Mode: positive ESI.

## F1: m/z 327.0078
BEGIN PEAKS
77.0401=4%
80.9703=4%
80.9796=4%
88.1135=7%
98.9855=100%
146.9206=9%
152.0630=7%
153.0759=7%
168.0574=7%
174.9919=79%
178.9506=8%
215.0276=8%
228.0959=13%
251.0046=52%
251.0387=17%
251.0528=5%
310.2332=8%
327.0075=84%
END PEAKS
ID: Best ion formula, uncertain: C9H19Cl3O4P+. This scan alone may not settle the call. Observed at 0.1 min.

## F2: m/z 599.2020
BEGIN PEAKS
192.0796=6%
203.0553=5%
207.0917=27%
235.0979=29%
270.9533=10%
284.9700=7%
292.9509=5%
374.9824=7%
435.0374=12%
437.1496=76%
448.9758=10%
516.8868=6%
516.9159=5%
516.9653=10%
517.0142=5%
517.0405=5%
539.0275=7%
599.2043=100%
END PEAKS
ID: Best ion formula, uncertain: C28H32ClN6O7+. Observed at 0.4 min.
Peaks:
192.0796 C8H15ClNO2+
599.2043 C28H32ClN6O7+ precursor

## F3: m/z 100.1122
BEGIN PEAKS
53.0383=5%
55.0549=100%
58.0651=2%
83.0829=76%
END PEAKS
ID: Precursor loses C2H7N to 55.0549. Small ions: 55.0549 C4H7+. Formula: undetermined. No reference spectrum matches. Observed at 0.1 min.

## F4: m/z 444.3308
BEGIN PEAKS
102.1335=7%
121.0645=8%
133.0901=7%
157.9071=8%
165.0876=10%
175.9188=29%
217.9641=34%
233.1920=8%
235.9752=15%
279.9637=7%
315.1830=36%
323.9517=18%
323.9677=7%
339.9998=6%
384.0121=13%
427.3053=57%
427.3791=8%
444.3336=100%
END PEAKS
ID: [M+NH4]+ of C24H42O6, probably CC(C)(C)CC(C)(C)c1ccc(OCCOCCOCCOCCOCCO)cc1. Observed at 0.2 min.

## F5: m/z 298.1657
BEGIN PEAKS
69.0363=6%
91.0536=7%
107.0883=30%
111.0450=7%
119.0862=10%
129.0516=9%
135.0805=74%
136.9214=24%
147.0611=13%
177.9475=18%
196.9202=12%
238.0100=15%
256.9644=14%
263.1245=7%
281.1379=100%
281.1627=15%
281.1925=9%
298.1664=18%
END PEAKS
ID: Formula candidates: C15H24NO5+ (42% of fragment height). Top candidate: [M+NH4]+ of C15H20O5. If C15H24NO5+: assigned ions: 281.1379 C15H21O5+, 135.0805 C9H11O+, 119.0862 C9H11+, 111.0450 C6H7O2+, 91.0536 C7H7+. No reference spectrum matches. Observed at 0.5 min.

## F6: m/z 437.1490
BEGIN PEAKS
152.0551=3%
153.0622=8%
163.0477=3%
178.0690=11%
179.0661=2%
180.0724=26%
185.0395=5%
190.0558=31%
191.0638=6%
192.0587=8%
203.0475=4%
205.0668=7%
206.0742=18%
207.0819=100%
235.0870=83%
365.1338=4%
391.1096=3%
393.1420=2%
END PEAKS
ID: [M+H]+ of C22H21ClN6O2, probably Losartan carboxylic acid, CCCCc1nc(Cl)c(C(=O)O)n1Cc1ccc(-c2ccccc2-c2nn[nH]n2)cc1. Likely class: Benzene and substituted derivatives. This scan alone may not settle the call. Observed at 0.3 min.
Peaks:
190.0558 C12H11Cl+•
191.0638 C12H12Cl+
205.0668 C15H9O+
206.0742 C12H13ClN+
207.0819 C15H11O+
235.0870 C15H11N2O+
Ranked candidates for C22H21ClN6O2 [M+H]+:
Losartan carboxylic acid, CCCCc1nc(Cl)c(C(=O)O)n1Cc1ccc(-c2ccccc2-c2nn[nH]n2)cc1 0.87
not listed 0.13

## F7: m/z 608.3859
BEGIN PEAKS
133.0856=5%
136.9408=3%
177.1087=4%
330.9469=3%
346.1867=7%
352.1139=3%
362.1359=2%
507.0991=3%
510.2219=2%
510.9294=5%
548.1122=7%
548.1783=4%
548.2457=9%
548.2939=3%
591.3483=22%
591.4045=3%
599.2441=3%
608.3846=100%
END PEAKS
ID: Ion formula C26H58NO14+; adduct and structure open. This scan alone may not settle the call. Observed at 0.4 min.

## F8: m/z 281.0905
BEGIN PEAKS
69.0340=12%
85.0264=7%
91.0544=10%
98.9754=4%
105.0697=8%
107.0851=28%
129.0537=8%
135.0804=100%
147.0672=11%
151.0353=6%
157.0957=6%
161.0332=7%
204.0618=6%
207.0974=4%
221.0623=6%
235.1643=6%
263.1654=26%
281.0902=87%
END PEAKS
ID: Best ion formula, uncertain: C11H18KN2O4+. This ion alone may not settle the call. Observed at 0.4 min.
Peaks:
69.0340 C4H5O+
91.0544 C7H7+
105.0697 C8H9+
107.0851 C8H11+
135.0804 C9H11O+
161.0332 C3H10KN2O3+
281.0902 C11H18KN2O4+ precursor

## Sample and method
Run type: pooled QC
Title: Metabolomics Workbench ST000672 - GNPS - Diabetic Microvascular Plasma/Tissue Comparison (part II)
